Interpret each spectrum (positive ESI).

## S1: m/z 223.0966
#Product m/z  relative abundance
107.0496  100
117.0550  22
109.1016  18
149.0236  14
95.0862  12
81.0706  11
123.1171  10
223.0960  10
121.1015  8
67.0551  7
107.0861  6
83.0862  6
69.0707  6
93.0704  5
Likely formula C12H14O4 ([M+H]+, ion C12H15O4+). Elutes at 15.3 min.
Peaks:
- m/z 223.0960 C12H15O4+ (precursor)
- m/z 149.0236 C8H5O3+ loss of C4H10O
- m/z 123.1171 C9H15+ loss of C3O4
- m/z 121.1015 C9H13+
- m/z 117.0550 C5H9O3+
- m/z 109.1016 C8H13+
- m/z 107.0861 C8H11+
- m/z 107.0496 C7H7O+
- m/z 95.0862 C7H11+
- m/z 93.0704 C7H9+
- m/z 83.0862 C6H11+
- m/z 81.0706 C6H9+
- m/z 69.0707 C5H9+
- m/z 67.0551 C5H7+

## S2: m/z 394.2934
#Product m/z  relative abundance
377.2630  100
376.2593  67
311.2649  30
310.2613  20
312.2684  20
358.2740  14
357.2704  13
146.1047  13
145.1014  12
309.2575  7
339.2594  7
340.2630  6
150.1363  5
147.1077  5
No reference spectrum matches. No confident formula. Precursor loses 2 H2O to 358.2740. Low-mass fragments fit 145.1014 C11H13+. Elutes at 15.3 min.

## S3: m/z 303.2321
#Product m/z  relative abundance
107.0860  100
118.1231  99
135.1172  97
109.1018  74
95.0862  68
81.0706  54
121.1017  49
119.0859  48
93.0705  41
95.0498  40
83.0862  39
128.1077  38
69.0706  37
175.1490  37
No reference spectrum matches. No confident formula. Low-mass fragments fit 135.1172 C10H15+, 121.1017 C9H13+, 119.0859 C9H11+, 109.1018 C8H13+, 107.0860 C8H11+, 95.0862 C7H11+, 95.0498 C6H7O+, 93.0705 C7H9+, 83.0862 C6H11+, 81.0706 C6H9+, 69.0706 C5H9+. Elutes at 15.2 min.

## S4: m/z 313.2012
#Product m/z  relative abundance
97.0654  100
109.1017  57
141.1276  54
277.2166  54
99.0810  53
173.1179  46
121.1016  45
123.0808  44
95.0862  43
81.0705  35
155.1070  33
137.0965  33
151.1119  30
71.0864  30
Likely formula C17H28O5 ([M+H]+, ion C17H29O5+). Elutes at 15.1 min.
Peaks:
- m/z 173.1179 C9H17O3+
- m/z 155.1070 C9H15O2+
- m/z 151.1119 C10H15O+
- m/z 141.1276 C9H17O+
- m/z 137.0965 C9H13O+
- m/z 123.0808 C8H11O+
- m/z 121.1016 C9H13+
- m/z 109.1017 C8H13+
- m/z 99.0810 C6H11O+
- m/z 97.0654 C6H9O+
- m/z 95.0862 C7H11+
- m/z 81.0705 C6H9+
- m/z 71.0864 C5H11+

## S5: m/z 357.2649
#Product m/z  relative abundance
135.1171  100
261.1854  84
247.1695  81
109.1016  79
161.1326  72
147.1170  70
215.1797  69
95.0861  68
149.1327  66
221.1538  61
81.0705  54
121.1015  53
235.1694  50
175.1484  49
Likely formula C20H36O5 ([M+H]+, ion C20H37O5+). A better scan would help confirm this. Elutes at 15.2 min.
Peaks:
- m/z 261.1854 C17H25O2+ loss of C3H12O3
- m/z 175.1484 C13H19+
- m/z 161.1326 C12H17+
- m/z 149.1327 C11H17+
- m/z 147.1170 C11H15+
- m/z 135.1171 C10H15+
- m/z 121.1015 C9H13+
- m/z 109.1016 C8H13+
- m/z 95.0861 C7H11+
- m/z 81.0705 C6H9+

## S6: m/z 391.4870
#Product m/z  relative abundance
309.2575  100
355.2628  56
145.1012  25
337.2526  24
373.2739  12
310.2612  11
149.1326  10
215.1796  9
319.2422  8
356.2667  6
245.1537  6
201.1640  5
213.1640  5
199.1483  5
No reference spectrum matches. No confident formula. Low-mass fragments fit 149.1326 C11H17+, 145.1012 C11H13+. Elutes at 15.3 min.

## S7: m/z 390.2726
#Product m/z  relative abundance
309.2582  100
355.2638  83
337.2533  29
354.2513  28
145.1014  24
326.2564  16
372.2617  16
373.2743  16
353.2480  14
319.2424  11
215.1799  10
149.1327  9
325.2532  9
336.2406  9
Tentative composition C24H37O4+. The selected precursor is its M+1 isotope peak. Elutes at 15.2 min.

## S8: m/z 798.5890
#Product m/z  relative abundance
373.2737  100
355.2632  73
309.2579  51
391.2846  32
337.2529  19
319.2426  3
Likely 12-Ketolithocholic acid, CC(CCC(=O)O)C1CCC2C3CCC4CC(O)CCC4(C)C3CC(=O)C12C or a close isomer (C24H38O4, [2M+NH4]+). Likely class: Steroids and steroid derivatives. This ion alone may not settle the call. Elutes at 15.2 min.
Peaks:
- m/z 391.2846 C24H39O4+
- m/z 373.2737 C24H37O3+
- m/z 355.2632 C24H35O2+
- m/z 337.2529 C24H33O+
- m/z 309.2579 C23H33+

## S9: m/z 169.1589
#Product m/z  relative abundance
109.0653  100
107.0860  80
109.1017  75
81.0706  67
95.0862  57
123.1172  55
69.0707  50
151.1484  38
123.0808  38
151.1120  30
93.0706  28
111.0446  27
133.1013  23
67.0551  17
Likely formula C11H20O ([M+H]+, ion C11H21O+). Elutes at 15.1 min.
Peaks:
- m/z 151.1484 C11H19+ loss of H2O
- m/z 123.1172 C9H15+ loss of C2H6O
- m/z 109.1017 C8H13+ loss of C3H8O
- m/z 107.0860 C8H11+ loss of C3H10O
- m/z 95.0862 C7H11+ loss of C4H10O
- m/z 81.0706 C6H9+ loss of C5H12O
- m/z 69.0707 C5H9+
- m/z 67.0551 C5H7+
Candidates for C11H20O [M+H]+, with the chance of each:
- 4,8-Dimethylnona-3,7-dien-2-ol, CC(C)=CCCC(C)=CC(C)O (9%)
- 5,7-dimethylnon-5-en-2-one, CCC(C)C=C(C)CCC(C)=O (7%)
- 6,8-dimethylnon-5-en-2-one, CC(=O)CCC=C(C)CC(C)C (6%)
- 5-methyldec-5-en-2-one, CCCCC=C(C)CCC(C)=O (6%)
- not listed (72%)

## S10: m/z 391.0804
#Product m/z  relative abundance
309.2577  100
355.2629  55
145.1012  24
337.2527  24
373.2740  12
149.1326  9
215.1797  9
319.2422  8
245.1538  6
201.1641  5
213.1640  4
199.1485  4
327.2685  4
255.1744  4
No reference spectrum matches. No confident formula. Low-mass fragments fit 149.1326 C11H17+, 145.1012 C11H13+. Elutes at 15.3 min.

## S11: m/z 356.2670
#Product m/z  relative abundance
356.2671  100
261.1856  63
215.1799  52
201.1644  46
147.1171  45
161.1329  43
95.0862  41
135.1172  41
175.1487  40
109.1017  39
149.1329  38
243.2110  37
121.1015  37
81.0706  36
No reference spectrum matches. No confident formula. Low-mass fragments fit 161.1329 C12H17+, 149.1329 C11H17+, 147.1171 C11H15+, 135.1172 C10H15+, 121.1015 C9H13+, 109.1017 C8H13+, 95.0862 C7H11+, 81.0706 C6H9+. Elutes at 15.1 min.

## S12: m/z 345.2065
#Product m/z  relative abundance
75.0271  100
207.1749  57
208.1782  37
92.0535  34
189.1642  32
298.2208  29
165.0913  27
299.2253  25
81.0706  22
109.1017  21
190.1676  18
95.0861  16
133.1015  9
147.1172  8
Tentative composition C21H29O4+. Some main peaks are unassigned, so the spectrum may be mixed. Elutes at 15.2 min.

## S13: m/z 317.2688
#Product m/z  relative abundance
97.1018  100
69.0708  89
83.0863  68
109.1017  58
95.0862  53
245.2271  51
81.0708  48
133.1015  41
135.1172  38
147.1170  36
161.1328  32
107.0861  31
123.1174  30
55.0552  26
Likely 9,10-Dihydroxystearic acid, CCCCCCCCC(O)C(O)CCCCCCCC(=O)O or a close isomer (C18H36O4, [M+H]+). Likely class: Fatty Acyls. Elutes at 15.3 min.
Peaks:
- m/z 245.2271 C18H29+ loss of H8O4
- m/z 161.1328 C12H17+
- m/z 147.1170 C11H15+
- m/z 135.1172 C10H15+
- m/z 133.1015 C10H13+
- m/z 123.1174 C9H15+
- m/z 109.1017 C8H13+
- m/z 107.0861 C8H11+
- m/z 97.1018 C7H13+
- m/z 95.0862 C7H11+
- m/z 83.0863 C6H11+
- m/z 81.0708 C6H9+
- m/z 69.0708 C5H9+
- m/z 55.0552 C4H7+

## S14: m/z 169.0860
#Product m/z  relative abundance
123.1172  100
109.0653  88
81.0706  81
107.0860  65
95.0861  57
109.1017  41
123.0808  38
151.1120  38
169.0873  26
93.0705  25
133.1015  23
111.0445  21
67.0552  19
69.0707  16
Likely formula C9H12O3 ([M+H]+, ion C9H13O3+). Elutes at 15.4 min.
Peaks:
- m/z 169.0873 C9H13O3+ (precursor)
- m/z 123.0808 C8H11O+ loss of CH2O2
- m/z 111.0445 C6H7O2+ loss of C3H6O
- m/z 109.0653 C7H9O+ loss of C2H4O2
- m/z 107.0860 C8H11+ loss of CH2O3
- m/z 95.0861 C7H11+ loss of C2H2O3
- m/z 93.0705 C7H9+ loss of C2H4O3
- m/z 81.0706 C6H9+ loss of C3H4O3
- m/z 69.0707 C5H9+
- m/z 67.0552 C5H7+

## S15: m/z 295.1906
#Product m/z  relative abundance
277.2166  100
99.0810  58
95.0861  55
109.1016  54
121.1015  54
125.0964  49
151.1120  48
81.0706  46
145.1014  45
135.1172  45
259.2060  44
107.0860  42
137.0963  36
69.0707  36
Tentative composition C17H27O4+. Elutes at 15.1 min.
Peaks:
- m/z 151.1120 C10H15O+
- m/z 145.1014 C11H13+
- m/z 137.0963 C9H13O+
- m/z 135.1172 C10H15+
- m/z 125.0964 C8H13O+
- m/z 121.1015 C9H13+
- m/z 109.1016 C8H13+
- m/z 107.0860 C8H11+
- m/z 99.0810 C6H11O+
- m/z 95.0861 C7H11+
- m/z 81.0706 C6H9+
- m/z 69.0707 C5H9+

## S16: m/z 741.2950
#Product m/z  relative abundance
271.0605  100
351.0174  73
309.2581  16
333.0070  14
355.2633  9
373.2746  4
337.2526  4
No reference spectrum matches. Tentative formulas, best first: C33H50NaO17+ 0.43; C30H49N2O19+ 0.09. Elutes at 15.3 min.

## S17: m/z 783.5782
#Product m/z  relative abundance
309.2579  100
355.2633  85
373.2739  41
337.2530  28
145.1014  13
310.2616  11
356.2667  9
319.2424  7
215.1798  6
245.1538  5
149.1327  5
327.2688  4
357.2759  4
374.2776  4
Tentative composition C48H79O8+. This spectrum alone may not be enough to confirm it. Elutes at 15.2 min.
Peaks:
- m/z 373.2739 C24H37O3+
- m/z 355.2633 C24H35O2+
- m/z 337.2530 C24H33O+
- m/z 327.2688 C23H35O+
- m/z 319.2424 C24H31+
- m/z 309.2579 C23H33+
- m/z 245.1538 C16H21O2+
- m/z 215.1798 C16H23+
- m/z 149.1327 C11H17+
- m/z 145.1014 C11H13+
Candidates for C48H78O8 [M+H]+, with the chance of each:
- CC(CCC(=O)O)C1CCC2C3C(O)CC4CC(OC(=O)CCC(C)C5CCC6C7C(O)CC8CC(O)CCC8(C)C7CC(O)C56C)CCC4(C)C3CCC12C (20%)
- CC(CCC(=O)OC1CCC2(C)C(C1)CC(O)C1C2CC(O)C2(C)C(C(C)CCC(=O)O)CCC12)C1CCC2C3CCC4CC(O)CCC4(C)C3CC(O)C12C (5%)
- CC(CCC(=O)OC1CCC2(C)C(C1)CC(O)C1C2CC(O)C2(C)C(C(C)CCC(=O)O)CCC12)C1CCC2C3C(O)CC4CC(O)CCC4(C)C3CCC12C (4%)
- not listed (71%)

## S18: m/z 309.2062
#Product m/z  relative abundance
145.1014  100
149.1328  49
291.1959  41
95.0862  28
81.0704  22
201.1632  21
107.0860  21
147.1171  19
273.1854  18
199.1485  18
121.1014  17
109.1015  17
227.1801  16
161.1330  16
Ion formula C18H29O4+; adduct and structure open. A better scan would help confirm this. Elutes at 15.3 min.
Peaks:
- m/z 291.1959 C18H27O3+ loss of H2O
- m/z 273.1854 C18H25O2+ loss of 2 H2O
- m/z 227.1801 C17H23+ loss of CH6O4
- m/z 199.1485 C15H19+
- m/z 161.1330 C12H17+
- m/z 149.1328 C11H17+
- m/z 147.1171 C11H15+
- m/z 145.1014 C11H13+
- m/z 121.1014 C9H13+
- m/z 109.1015 C8H13+
- m/z 107.0860 C8H11+
- m/z 95.0862 C7H11+
- m/z 81.0704 C6H9+

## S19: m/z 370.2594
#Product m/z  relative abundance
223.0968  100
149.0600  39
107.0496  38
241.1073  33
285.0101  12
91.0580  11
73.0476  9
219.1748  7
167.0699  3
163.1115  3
Ion formula C20H36NO5+; adduct and structure open. A better scan would help confirm this. Some main peaks are unassigned, so the spectrum may be mixed. Elutes at 15.3 min.

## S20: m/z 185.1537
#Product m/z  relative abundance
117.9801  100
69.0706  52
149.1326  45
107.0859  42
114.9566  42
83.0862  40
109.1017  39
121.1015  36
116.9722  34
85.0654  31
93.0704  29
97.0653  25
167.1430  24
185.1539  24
Likely formula C11H20O2 ([M+H]+, ion C11H21O2+). Elutes at 15.1 min.
Peaks:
- m/z 185.1539 C11H21O2+ (precursor)
- m/z 167.1430 C11H19O+ loss of H2O
- m/z 149.1326 C11H17+ loss of 2 H2O
- m/z 121.1015 C9H13+ loss of C2H8O2
- m/z 109.1017 C8H13+ loss of C3H8O2
- m/z 107.0859 C8H11+ loss of C3H10O2
- m/z 97.0653 C6H9O+ loss of C5H12O
- m/z 93.0704 C7H9+ loss of C4H12O2
- m/z 85.0654 C5H9O+
- m/z 83.0862 C6H11+
- m/z 69.0706 C5H9+

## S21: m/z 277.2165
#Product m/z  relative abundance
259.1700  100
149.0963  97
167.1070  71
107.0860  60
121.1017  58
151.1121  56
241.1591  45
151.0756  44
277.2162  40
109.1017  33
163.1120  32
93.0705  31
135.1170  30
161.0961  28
Ion formula C18H29O2+; adduct and structure open. Elutes at 15.2 min.
Peaks:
- m/z 277.2162 C18H29O2+ (precursor)
- m/z 167.1070 C10H15O2+
- m/z 163.1120 C11H15O+
- m/z 161.0961 C11H13O+
- m/z 151.1121 C10H15O+
- m/z 151.0756 C9H11O2+
- m/z 149.0963 C10H13O+
- m/z 135.1170 C10H15+
- m/z 121.1017 C9H13+
- m/z 109.1017 C8H13+
- m/z 107.0860 C8H11+
- m/z 93.0705 C7H9+

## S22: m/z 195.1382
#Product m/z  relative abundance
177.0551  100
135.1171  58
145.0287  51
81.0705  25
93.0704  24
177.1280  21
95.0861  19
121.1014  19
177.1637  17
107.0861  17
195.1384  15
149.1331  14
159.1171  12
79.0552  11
Ion formula C12H19O2+; adduct and structure open. Elutes at 15.1 min.
Peaks:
- m/z 195.1384 C12H19O2+ (precursor)
- m/z 177.1280 C12H17O+ loss of H2O
- m/z 159.1171 C12H15+ loss of 2 H2O
- m/z 149.1331 C11H17+ loss of CH2O2
- m/z 135.1171 C10H15+ loss of C2H4O2
- m/z 121.1014 C9H13+ loss of C3H6O2
- m/z 107.0861 C8H11+ loss of C4H8O2
- m/z 95.0861 C7H11+
- m/z 93.0704 C7H9+
- m/z 81.0705 C6H9+
- m/z 79.0552 C6H7+

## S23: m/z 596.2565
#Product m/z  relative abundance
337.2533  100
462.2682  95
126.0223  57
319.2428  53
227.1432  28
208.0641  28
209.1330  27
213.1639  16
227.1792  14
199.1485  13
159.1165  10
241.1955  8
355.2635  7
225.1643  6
[M+H]+ of C26H45NO10S2; a weak lead is 3-Sulfocholyltaurine, CC(CCC(=O)NCCS(=O)(=O)O)C1CCC2C3C(O)CC4CC(OS(=O)(=O)O)CCC4(C)C3CC(O)C12C or something close to it. Likely class: Steroids and steroid derivatives. Elutes at 15.4 min.
Peaks:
- m/z 355.2635 C24H35O2+
- m/z 337.2533 C24H33O+
- m/z 319.2428 C24H31+
- m/z 241.1955 C18H25+
- m/z 227.1432 C16H19O+
- m/z 225.1643 C17H21+
- m/z 213.1639 C16H21+
- m/z 209.1330 C16H17+
- m/z 208.0641 C7H14NO4S+
- m/z 199.1485 C15H19+
- m/z 159.1165 C12H15+
- m/z 126.0223 C2H8NO3S+
Candidates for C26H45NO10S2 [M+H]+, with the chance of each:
- 3-Sulfocholyltaurine, CC(CCC(=O)NCCS(=O)(=O)O)C1CCC2C3C(O)CC4CC(OS(=O)(=O)O)CCC4(C)C3CC(O)C12C (40%)
- CC(CCC(=O)NCCS(=O)(=O)O)C1CCC2C3C(OS(=O)(=O)O)CC4CC(O)CCC4(C)C3CC(O)C12C (13%)
- CC(CCC(=O)NCCS(=O)(=O)O)C1CCC2C3C(OS(=O)(=O)O)C(O)C4CC(O)CCC4(C)C3CCC12C (6%)
- not listed (41%)

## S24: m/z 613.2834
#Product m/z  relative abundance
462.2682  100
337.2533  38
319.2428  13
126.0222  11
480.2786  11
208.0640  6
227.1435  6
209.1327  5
[M+NH4]+ of C26H45NO10S2; a weak lead is 3-Sulfocholyltaurine, CC(CCC(=O)NCCS(=O)(=O)O)C1CCC2C3C(O)CC4CC(OS(=O)(=O)O)CCC4(C)C3CC(O)C12C or something close to it. Likely class: Steroids and steroid derivatives. Elutes at 15.2 min.
Peaks:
- m/z 227.1435 C16H19O+
- m/z 208.0640 C7H14NO4S+
- m/z 126.0222 C2H8NO3S+
Candidates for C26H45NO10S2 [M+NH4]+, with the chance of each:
- 3-Sulfocholyltaurine, CC(CCC(=O)NCCS(=O)(=O)O)C1CCC2C3C(O)CC4CC(OS(=O)(=O)O)CCC4(C)C3CC(O)C12C (29%)
- CC(CCC(=O)NCCS(=O)(=O)O)C1CCC2C3C(OS(=O)(=O)O)CC4CC(O)CCC4(C)C3CC(O)C12C (10%)
- not listed (61%)

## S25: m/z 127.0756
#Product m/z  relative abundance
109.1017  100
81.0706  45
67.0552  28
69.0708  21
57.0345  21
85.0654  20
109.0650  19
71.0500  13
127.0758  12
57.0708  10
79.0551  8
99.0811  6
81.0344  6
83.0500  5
Likely formula C7H10O2 ([M+H]+, ion C7H11O2+). Elutes at 15.3 min.
Peaks:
- m/z 127.0758 C7H11O2+ (precursor)
- m/z 109.0650 C7H9O+ loss of H2O
- m/z 99.0811 C6H11O+ loss of CO
- m/z 85.0654 C5H9O+ loss of C2H2O
- m/z 83.0500 C5H7O+ loss of C2H4O
- m/z 81.0706 C6H9+ loss of CH2O2
- m/z 81.0344 C5H5O+ loss of C2H6O
- m/z 79.0551 C6H7+ loss of CH4O2
- m/z 71.0500 C4H7O+ loss of C3H4O
- m/z 69.0708 C5H9+ loss of C2H2O2
- m/z 67.0552 C5H7+ loss of C2H4O2
- m/z 57.0708 C4H9+ loss of C3H2O2
- m/z 57.0345 C3H5O+ loss of C4H6O

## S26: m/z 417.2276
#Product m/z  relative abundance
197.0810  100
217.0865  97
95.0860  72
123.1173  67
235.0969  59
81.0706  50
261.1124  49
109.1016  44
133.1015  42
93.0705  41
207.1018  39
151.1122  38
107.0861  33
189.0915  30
Tentative composition C24H33O6+. Elutes at 15.3 min.
Peaks:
- m/z 261.1124 C15H17O4+
- m/z 235.0969 C13H15O4+
- m/z 217.0865 C13H13O3+
- m/z 207.1018 C12H15O3+
- m/z 197.0810 C10H13O4+
- m/z 189.0915 C12H13O2+
- m/z 151.1122 C10H15O+
- m/z 133.1015 C10H13+
- m/z 123.1173 C9H15+
- m/z 109.1016 C8H13+
- m/z 107.0861 C8H11+
- m/z 95.0860 C7H11+
- m/z 93.0705 C7H9+
- m/z 81.0706 C6H9+

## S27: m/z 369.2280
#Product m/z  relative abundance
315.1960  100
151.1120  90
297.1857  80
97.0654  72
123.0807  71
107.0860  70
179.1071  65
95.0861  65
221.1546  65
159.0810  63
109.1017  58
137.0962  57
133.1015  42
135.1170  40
Likely formula C20H32O6 ([M+H]+, ion C20H33O6+). Elutes at 15.2 min.
Peaks:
- m/z 315.1960 C20H27O3+ loss of 3 H2O
- m/z 297.1857 C20H25O2+ loss of H8O4
- m/z 221.1546 C14H21O2+
- m/z 179.1071 C11H15O2+
- m/z 159.0810 C11H11O+
- m/z 151.1120 C10H15O+
- m/z 137.0962 C9H13O+
- m/z 135.1170 C10H15+
- m/z 133.1015 C10H13+
- m/z 123.0807 C8H11O+
- m/z 109.1017 C8H13+
- m/z 107.0860 C8H11+
- m/z 97.0654 C6H9O+
- m/z 95.0861 C7H11+

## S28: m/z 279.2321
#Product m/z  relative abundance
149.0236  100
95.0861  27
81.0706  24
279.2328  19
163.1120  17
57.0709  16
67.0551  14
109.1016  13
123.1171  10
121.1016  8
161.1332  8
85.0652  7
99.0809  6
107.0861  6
Ion formula C18H31O2+; adduct and structure open. Likely class: Fatty Acyls. Elutes at 15.2 min.
Peaks:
- m/z 279.2328 C18H31O2+ (precursor)
- m/z 163.1120 C11H15O+
- m/z 161.1332 C12H17+
- m/z 123.1171 C9H15+
- m/z 121.1016 C9H13+
- m/z 109.1016 C8H13+
- m/z 107.0861 C8H11+
- m/z 99.0809 C6H11O+
- m/z 95.0861 C7H11+
- m/z 85.0652 C5H9O+
- m/z 81.0706 C6H9+
- m/z 67.0551 C5H7+
- m/z 57.0709 C4H9+

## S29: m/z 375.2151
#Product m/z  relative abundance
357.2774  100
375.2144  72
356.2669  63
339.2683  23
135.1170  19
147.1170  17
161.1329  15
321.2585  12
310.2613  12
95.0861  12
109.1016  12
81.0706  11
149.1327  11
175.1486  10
Tentative composition C20H32NaO5+. This ion alone may not settle the call. Some main peaks are unassigned, so the spectrum may be mixed. Elutes at 15.4 min.

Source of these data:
Species: Mus musculus
MS platform: Q-Exactive
Study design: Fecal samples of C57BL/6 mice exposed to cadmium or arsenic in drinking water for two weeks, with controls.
This injection: material: feces; time: 2 weeks exposure; medium: drinking water; strain: C57BL/6; method: nanoLC Q-Exactive positive DDA
Project: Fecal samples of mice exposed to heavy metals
